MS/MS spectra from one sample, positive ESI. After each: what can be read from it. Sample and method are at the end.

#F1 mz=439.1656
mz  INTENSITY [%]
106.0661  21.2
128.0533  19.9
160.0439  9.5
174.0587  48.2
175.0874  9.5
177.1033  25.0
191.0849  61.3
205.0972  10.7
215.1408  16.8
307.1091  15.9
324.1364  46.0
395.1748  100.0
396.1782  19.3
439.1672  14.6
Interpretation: Likely formula C19H26N4O6S ([M+H]+, ion C19H27N4O6S+). (p = 0.87). RT = 139 s.
Peak assignments: m/z 106.0661 C7H8N+; m/z 128.0533 C6H10NS+; m/z 160.0439 C6H10NO2S+; m/z 174.0587 C7H12NO2S+; m/z 175.0874 C10H11N2O+; m/z 177.1033 C10H13N2O+; m/z 205.0972 C11H13N2O2+; m/z 395.1748 C18H27N4O4S+; m/z 439.1672 C19H27N4O6S+ (precursor)

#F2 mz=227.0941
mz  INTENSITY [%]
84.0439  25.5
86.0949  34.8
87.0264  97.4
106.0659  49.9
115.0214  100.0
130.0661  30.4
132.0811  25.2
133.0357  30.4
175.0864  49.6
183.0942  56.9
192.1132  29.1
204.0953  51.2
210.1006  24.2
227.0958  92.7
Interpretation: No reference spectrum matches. Formula: undetermined. Small ions: 132.0811 C9H10N+, 86.0949 C5H12N+. RT = 141 s

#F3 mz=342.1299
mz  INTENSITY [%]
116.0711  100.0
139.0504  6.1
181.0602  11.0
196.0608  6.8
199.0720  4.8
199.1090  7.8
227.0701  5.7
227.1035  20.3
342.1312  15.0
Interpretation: Best ion formula, uncertain: C14H20N3O7+. (p = 0.53). RT = 96 s.
Ranked candidates: Glu-Asp-Pro, NC(CCC(=O)O)C(=O)NC(CC(=O)O)C(=O)N1CCCC1C(=O)O as [M+H-H2O]+, p=9%; O=C(O)CC(NC(=O)C1CCC(=O)N1)C(=O)N1CCCC1C(=O)O as [M+H]+ (in silico), p=3%; none of these, p=88%
Peak assignments: m/z 116.0711 C5H10NO2+; m/z 139.0504 C6H7N2O2+; m/z 181.0602 C8H9N2O3+; m/z 196.0608 C9H10NO4+; m/z 199.0720 C8H11N2O4+; m/z 199.1090 C9H15N2O3+; m/z 227.1035 C10H15N2O4+; m/z 342.1312 C14H20N3O7+ (precursor)

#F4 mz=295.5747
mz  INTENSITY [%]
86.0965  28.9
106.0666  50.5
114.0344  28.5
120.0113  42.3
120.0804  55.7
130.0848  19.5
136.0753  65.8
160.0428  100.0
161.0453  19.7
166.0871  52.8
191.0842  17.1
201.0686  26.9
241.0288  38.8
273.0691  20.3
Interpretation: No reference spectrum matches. Formula: undetermined. Small ions: 86.0965 C5H12N+. RT = 128 s

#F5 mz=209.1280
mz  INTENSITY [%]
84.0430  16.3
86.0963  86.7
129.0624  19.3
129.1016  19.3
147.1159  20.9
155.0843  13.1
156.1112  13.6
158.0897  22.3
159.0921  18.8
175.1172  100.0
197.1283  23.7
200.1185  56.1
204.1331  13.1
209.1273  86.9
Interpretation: Best ion formula, uncertain: C9H18N2NaO2+. This ion alone may not settle the call. RT = 97 s

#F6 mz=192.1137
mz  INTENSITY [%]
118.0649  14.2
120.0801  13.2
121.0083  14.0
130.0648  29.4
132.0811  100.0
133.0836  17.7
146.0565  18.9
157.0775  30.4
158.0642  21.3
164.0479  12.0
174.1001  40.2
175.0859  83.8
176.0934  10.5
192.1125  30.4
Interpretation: Best ion formula, uncertain: C10H14N3O+. This ion alone may not settle the call. (p = 0.86). RT = 131 s.
Peak assignments: m/z 118.0649 C8H8N+; m/z 120.0801 C8H10N+; m/z 130.0648 C9H8N+; m/z 132.0811 C9H10N+; m/z 157.0775 C10H9N2+; m/z 175.0859 C10H11N2O+; m/z 192.1125 C10H14N3O+ (precursor)

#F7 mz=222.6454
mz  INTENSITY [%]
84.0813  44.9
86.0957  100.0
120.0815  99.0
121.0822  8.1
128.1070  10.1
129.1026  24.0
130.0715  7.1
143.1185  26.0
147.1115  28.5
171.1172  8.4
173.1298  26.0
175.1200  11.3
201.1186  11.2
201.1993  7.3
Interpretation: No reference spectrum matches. Formula: undetermined. RT = 102 s

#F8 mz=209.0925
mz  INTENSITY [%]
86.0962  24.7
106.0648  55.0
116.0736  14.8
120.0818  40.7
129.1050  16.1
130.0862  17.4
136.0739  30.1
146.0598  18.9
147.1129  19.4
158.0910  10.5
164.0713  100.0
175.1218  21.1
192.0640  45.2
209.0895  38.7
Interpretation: Tentatively 2-[[(2S)-2-amino-2-phenylacetyl]amino]acetic acid, NC(C(=O)NCC(=O)O)c1ccccc1 or a related isomer (C10H12N2O3, [M+H]+). Class: Carboxylic acids and derivatives. (p = 0.60). RT = 123 s.
Ranked candidates for C10H12N2O3 [M+H]+: 2-[[(2S)-2-amino-2-phenylacetyl]amino]acetic acid, NC(C(=O)NCC(=O)O)c1ccccc1, p=60%; none of these, p=40%
Peak assignments: m/z 106.0648 C7H8N+; m/z 120.0818 C8H10N+; m/z 136.0739 C8H10NO+; m/z 146.0598 C9H8NO+; m/z 164.0713 C9H10NO2+; m/z 192.0640 C10H10NO3+; m/z 209.0895 C10H13N2O3+ (precursor)

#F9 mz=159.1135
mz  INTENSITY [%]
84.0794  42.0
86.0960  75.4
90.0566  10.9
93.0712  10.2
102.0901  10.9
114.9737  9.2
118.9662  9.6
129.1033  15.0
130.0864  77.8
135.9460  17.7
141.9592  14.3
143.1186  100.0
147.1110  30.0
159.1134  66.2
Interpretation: Likely formula C7H14N2O2 ([M+H]+, ion C7H15N2O2+). (p = 0.82). RT = 88 s.
Ranked candidates for C7H14N2O2 [M+H]+: NCCCCCNC(=O)C=O (in silico), p=16%; CC(=O)C(=O)NCCCCN (in silico), p=4%; none of these, p=80%
Peak assignments: m/z 84.0794 C5H10N+; m/z 86.0960 C5H12N+; m/z 90.0566 C3H8NO2+; m/z 102.0901 C5H12NO+; m/z 129.1033 C6H13N2O+; m/z 130.0864 C6H12NO2+; m/z 159.1134 C7H15N2O2+ (precursor)

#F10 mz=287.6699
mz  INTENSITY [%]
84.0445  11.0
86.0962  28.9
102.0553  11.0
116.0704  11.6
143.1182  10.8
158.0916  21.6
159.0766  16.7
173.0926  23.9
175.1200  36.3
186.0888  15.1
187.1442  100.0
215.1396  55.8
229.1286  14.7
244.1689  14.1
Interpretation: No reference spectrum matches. Formula: undetermined. Small ions: 86.0962 C5H12N+. RT = 107 s

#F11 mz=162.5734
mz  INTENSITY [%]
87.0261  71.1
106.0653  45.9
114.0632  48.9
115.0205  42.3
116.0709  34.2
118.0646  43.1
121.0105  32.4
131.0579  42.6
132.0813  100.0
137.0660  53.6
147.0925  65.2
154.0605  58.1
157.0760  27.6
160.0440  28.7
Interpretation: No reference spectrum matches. Formula: undetermined. RT = 128 s

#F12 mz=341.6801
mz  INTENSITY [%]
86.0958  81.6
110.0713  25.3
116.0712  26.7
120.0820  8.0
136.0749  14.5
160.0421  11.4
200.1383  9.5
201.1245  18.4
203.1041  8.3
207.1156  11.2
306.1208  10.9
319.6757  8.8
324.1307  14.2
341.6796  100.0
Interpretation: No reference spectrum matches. Formula: undetermined. Small ions: 116.0712 C5H10NO2+, 86.0958 C5H12N+. RT = 130 s

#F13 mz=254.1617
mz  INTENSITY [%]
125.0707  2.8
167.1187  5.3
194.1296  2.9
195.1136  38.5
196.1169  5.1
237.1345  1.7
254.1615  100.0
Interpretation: Tentatively Verpacamide A, NC(N)=NCCCC1NC(=O)C2CCCN2C1=O or a related isomer (C11H19N5O2, [M+H]+). (p = 0.51). RT = 96 s.
Ranked candidates for C11H19N5O2 [M+H]+: Verpacamide A, NC(N)=NCCCC1NC(=O)C2CCCN2C1=O, p=51%; none of these, p=49%
Peak assignments: m/z 125.0707 C6H9N2O+; m/z 167.1187 C9H15N2O+; m/z 194.1296 C10H16N3O+; m/z 195.1136 C10H15N2O2+; m/z 237.1345 C11H17N4O2+; m/z 254.1615 C11H20N5O2+ (precursor)

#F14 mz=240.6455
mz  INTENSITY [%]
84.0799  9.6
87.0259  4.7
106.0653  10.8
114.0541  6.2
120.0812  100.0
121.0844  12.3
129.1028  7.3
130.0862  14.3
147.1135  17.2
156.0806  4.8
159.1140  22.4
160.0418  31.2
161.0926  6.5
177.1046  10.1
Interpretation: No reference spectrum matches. Formula: undetermined. RT = 131 s

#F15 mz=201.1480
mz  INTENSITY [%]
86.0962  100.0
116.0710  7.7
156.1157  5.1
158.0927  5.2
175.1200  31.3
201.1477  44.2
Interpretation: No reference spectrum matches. Formula: undetermined. RT = 112 s

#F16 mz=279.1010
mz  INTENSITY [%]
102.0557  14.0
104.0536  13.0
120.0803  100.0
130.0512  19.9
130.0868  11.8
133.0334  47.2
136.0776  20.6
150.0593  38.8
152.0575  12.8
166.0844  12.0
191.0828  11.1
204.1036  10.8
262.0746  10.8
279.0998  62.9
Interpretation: Likely formula C10H18N2O5S ([M+H]+, ion C10H19N2O5S+). This scan alone may not settle the call. (p = 0.77). RT = 84 s.
Ranked candidates for C10H18N2O5S [M+H]+: gamma-Glutamylmethionine, CSCCC(NC(=O)CCC(N)C(=O)O)C(=O)O, p=31%; CCOC(=O)C(CS)NC(=O)CCC(N)C(=O)O, p=3%; none of these, p=66%
Peak assignments: m/z 102.0557 C4H8NO2+; m/z 104.0536 C4H10NS+; m/z 120.0803 C8H10N+; m/z 130.0512 C5H8NO3+; m/z 130.0868 C6H12NO2+; m/z 133.0334 C5H9O2S+; m/z 136.0776 C5H14NOS+; m/z 150.0593 C5H12NO2S+; m/z 166.0844 C9H12NO2+; m/z 204.1036 C9H18NO2S+; m/z 262.0746 C10H16NO5S+; m/z 279.0998 C10H19N2O5S+ (precursor)

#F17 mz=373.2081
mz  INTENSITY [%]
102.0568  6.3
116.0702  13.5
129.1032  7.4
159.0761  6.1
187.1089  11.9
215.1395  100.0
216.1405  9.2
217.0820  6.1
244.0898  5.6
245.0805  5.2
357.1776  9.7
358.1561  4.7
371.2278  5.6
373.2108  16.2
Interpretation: Best ion formula, uncertain: C16H29N4O6+. (p = 0.60). RT = 108 s.
Peak assignments: m/z 116.0702 C5H10NO2+; m/z 129.1032 C6H13N2O+; m/z 159.0761 C6H11N2O3+; m/z 187.1089 C8H15N2O3+; m/z 215.1395 C10H19N2O3+; m/z 217.0820 C8H13N2O5+; m/z 357.1776 C15H25N4O6+; m/z 373.2108 C16H29N4O6+ (precursor)

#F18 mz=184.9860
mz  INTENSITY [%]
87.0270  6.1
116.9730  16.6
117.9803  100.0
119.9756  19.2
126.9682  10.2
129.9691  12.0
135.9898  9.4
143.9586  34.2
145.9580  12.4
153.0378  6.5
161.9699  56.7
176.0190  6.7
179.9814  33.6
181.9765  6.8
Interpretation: Likely inorganic or metal-containing ion. (p = 0.80). RT = 82 s

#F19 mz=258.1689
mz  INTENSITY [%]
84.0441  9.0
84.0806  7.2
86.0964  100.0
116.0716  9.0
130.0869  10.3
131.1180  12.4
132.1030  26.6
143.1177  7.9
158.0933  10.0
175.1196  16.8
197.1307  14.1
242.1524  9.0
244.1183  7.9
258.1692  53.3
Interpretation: Best ion formula, uncertain: C13H24NO4+. The call may need more than this one scan. (p = 0.65). RT = 114 s.
Ranked candidates for C13H23NO4 [M+H]+: 4-oxo-4-(2,2,6,6-tetramethylpiperidin-4-yl)oxybutanoic acid, CC1(C)CC(OC(=O)CCC(=O)O)CC(C)(C)N1, p=22%; none of these, p=78%
Peak assignments: m/z 84.0441 C4H6NO+; m/z 84.0806 C5H10N+; m/z 86.0964 C5H12N+; m/z 116.0716 C5H10NO2+; m/z 130.0869 C6H12NO2+; m/z 132.1030 C6H14NO2+; m/z 258.1692 C13H24NO4+ (precursor)

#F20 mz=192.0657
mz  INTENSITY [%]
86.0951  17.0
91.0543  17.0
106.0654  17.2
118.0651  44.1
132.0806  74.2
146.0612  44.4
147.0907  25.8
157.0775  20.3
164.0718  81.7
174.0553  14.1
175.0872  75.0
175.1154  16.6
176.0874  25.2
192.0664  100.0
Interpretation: Best ion formula, uncertain: C10H10NO3+. (p = 0.88). RT = 119 s.
Peak assignments: m/z 91.0543 C7H7+; m/z 106.0654 C7H8N+; m/z 118.0651 C8H8N+; m/z 146.0612 C9H8NO+; m/z 164.0718 C9H10NO2+; m/z 174.0553 C10H8NO2+; m/z 192.0664 C10H10NO3+ (precursor)

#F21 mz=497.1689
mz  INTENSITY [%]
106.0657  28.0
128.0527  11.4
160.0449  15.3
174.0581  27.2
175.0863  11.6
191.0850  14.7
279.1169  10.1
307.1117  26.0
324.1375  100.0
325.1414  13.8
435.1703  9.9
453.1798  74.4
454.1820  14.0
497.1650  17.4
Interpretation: Likely formula C21H28N4O8S ([M+H]+, ion C21H29N4O8S+). (p = 0.83). RT = 133 s.
Ranked candidates for C21H28N4O8S [M+H]+: CC1(C)SC(C(NC(=O)C(NC(=O)CCC(N)C(=O)O)c2ccccc2)C(=O)O)NC1C(=O)O (in silico), p=15%; none of these, p=85%
Peak assignments: m/z 106.0657 C7H8N+; m/z 128.0527 C6H10NS+; m/z 174.0581 C7H12NO2S+; m/z 175.0863 C10H11N2O+; m/z 435.1703 C20H27N4O5S+; m/z 453.1798 C20H29N4O6S+; m/z 497.1650 C21H29N4O8S+ (precursor)

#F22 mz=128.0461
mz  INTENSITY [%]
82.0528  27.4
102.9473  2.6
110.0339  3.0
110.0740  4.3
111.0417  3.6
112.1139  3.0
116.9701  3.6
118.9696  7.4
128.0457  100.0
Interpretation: Best ion formula, uncertain: C4H6N3O2+. RT = 89 s

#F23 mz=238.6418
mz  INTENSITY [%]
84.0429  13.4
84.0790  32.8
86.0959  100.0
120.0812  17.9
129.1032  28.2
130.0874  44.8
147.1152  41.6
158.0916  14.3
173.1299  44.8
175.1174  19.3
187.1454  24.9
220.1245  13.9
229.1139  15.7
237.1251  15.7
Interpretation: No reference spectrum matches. Formula: undetermined. RT = 99 s

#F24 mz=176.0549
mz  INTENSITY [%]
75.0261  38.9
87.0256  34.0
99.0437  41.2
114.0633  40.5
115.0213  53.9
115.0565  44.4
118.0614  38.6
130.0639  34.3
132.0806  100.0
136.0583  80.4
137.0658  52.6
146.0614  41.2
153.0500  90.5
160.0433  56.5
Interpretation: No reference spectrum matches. Formula: undetermined. RT = 116 s

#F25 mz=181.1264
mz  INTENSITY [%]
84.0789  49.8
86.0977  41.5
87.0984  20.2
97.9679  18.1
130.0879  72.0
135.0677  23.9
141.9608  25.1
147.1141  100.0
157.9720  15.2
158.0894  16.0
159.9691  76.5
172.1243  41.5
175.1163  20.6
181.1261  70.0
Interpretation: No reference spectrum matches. Formula: undetermined. RT = 93 s

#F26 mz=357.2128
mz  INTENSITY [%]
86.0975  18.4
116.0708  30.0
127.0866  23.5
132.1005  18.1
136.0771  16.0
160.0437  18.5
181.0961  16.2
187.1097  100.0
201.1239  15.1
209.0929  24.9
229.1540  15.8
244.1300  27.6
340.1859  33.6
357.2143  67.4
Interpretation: Best ion formula, uncertain: C16H29N4O5+. (p = 0.58). RT = 123 s.
Peak assignments: m/z 86.0975 C5H12N+; m/z 116.0708 C5H10NO2+; m/z 127.0866 C6H11N2O+; m/z 136.0771 C8H10NO+; m/z 181.0961 C9H13N2O2+; m/z 201.1239 C9H17N2O3+; m/z 209.0929 C10H13N2O3+; m/z 229.1540 C11H21N2O3+; m/z 244.1300 C10H18N3O4+; m/z 340.1859 C16H26N3O5+; m/z 357.2143 C16H29N4O5+ (precursor)

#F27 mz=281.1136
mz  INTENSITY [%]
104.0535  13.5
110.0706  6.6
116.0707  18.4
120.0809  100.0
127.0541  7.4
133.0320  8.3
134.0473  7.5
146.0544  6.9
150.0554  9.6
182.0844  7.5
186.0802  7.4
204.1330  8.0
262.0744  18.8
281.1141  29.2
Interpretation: [M+H]+ of C13H16N2O5; probably H-phe-asp-oh, NC(Cc1ccccc1)C(=O)NC(CC(=O)O)C(=O)O or a near isomer. (p = 0.71). RT = 86 s.
Ranked candidates for C13H16N2O5 [M+H]+: H-phe-asp-oh, NC(Cc1ccccc1)C(=O)NC(CC(=O)O)C(=O)O, p=71%; none of these, p=29%
Peak assignments: m/z 116.0707 C5H10NO2+; m/z 120.0809 C8H10N+; m/z 127.0541 C10H7+; m/z 150.0554 C8H8NO2+; m/z 281.1141 C13H17N2O5+ (precursor)

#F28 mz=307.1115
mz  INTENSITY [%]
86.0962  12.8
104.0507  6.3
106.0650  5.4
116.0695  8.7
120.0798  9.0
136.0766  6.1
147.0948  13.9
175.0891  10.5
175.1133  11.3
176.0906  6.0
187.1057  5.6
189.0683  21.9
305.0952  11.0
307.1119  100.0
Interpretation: Best ion formula, uncertain: C15H19N2O3S+. This ion alone may not settle the call. (p = 0.58). RT = 123 s.
Peak assignments: m/z 86.0962 C5H12N+; m/z 104.0507 C7H6N+; m/z 106.0650 C7H8N+; m/z 116.0695 C5H10NO2+; m/z 120.0798 C8H10N+; m/z 136.0766 C8H10NO+; m/z 175.0891 C7H15N2OS+; m/z 187.1057 C8H15N2O3+; m/z 189.0683 C7H13N2O2S+; m/z 307.1119 C15H19N2O3S+ (precursor)

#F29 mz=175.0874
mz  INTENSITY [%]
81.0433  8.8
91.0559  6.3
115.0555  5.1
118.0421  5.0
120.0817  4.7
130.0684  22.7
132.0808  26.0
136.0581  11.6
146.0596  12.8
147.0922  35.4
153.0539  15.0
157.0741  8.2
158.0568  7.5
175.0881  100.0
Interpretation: Likely formula C10H10N2O ([M+H]+, ion C10H11N2O+). This scan alone may not settle the call. (p = 0.78). RT = 128 s.
Peak assignments: m/z 81.0433 C4H5N2+; m/z 91.0559 C7H7+; m/z 115.0555 C9H7+; m/z 120.0817 C8H10N+; m/z 132.0808 C9H10N+; m/z 146.0596 C9H8NO+; m/z 147.0922 C9H11N2+; m/z 175.0881 C10H11N2O+ (precursor)

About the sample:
Organism: Mus musculus
Mass spectrometer: maXis
Study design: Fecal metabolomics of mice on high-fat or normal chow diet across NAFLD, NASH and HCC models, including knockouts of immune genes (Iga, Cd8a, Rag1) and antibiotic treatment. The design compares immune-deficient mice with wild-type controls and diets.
Strain: C57Bl/6
Material: feces
Antibiotics: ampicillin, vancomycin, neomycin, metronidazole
Genotype: Cd8a knockout
Method: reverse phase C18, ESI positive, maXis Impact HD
Health: NASH, obesity, HCC,CD8KO, ABX
Time: 11 months
Extract: ethanol-water (9:1)
Treatment: high-fat diet
Data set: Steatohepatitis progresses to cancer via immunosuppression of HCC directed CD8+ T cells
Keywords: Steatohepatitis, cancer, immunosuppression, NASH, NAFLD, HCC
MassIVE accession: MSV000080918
